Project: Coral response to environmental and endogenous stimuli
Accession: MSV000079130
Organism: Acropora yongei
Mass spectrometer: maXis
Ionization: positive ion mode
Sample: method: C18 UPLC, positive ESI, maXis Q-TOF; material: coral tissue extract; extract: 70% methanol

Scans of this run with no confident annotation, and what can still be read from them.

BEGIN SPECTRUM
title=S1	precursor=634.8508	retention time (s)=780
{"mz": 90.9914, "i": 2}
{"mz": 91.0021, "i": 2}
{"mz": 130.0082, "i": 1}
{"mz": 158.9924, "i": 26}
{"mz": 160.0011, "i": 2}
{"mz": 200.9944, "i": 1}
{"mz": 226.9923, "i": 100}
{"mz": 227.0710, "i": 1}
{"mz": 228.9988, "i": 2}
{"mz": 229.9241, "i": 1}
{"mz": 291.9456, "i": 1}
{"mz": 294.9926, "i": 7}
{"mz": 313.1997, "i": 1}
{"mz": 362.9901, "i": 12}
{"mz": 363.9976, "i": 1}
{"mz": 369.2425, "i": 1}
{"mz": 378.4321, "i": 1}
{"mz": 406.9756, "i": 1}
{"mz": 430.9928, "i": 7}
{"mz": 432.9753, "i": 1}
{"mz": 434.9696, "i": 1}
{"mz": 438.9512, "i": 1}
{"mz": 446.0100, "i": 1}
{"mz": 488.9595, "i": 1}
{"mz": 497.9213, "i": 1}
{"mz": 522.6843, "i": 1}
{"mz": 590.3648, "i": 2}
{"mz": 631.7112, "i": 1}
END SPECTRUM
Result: Reads as inorganic or metal-containing ion. This scan alone may not settle the call.

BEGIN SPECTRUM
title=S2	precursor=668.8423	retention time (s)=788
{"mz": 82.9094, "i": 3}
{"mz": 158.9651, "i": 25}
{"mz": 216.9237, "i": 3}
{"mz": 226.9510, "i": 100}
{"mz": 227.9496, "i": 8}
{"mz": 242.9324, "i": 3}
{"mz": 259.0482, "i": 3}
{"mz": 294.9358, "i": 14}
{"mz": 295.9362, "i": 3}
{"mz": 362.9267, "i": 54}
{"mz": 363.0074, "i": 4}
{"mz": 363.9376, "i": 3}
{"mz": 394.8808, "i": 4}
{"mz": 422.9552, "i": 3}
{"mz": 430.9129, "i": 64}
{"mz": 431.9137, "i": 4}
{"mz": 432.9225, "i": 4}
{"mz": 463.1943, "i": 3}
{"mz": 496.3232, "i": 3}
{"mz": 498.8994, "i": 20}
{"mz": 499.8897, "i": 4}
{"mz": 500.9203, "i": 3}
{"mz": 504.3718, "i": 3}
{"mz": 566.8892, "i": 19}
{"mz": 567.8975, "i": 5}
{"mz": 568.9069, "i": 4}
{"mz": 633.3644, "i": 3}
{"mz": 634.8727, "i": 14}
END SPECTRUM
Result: Reads as inorganic or metal-containing ion.

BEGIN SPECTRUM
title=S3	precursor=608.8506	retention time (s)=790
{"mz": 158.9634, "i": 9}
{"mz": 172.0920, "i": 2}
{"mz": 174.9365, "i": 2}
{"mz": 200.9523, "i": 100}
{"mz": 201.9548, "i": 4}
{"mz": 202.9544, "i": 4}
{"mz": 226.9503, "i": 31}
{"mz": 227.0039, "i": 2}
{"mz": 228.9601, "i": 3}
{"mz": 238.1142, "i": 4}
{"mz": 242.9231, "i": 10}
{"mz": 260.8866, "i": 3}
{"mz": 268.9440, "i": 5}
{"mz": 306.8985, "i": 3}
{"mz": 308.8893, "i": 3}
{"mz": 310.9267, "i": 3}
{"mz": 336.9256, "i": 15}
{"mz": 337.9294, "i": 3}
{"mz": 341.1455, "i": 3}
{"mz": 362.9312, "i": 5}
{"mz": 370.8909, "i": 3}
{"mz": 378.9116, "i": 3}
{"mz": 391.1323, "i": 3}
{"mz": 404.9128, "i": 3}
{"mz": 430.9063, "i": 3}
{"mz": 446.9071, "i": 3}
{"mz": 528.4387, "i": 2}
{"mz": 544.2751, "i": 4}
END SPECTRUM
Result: Reads as inorganic or metal-containing ion.
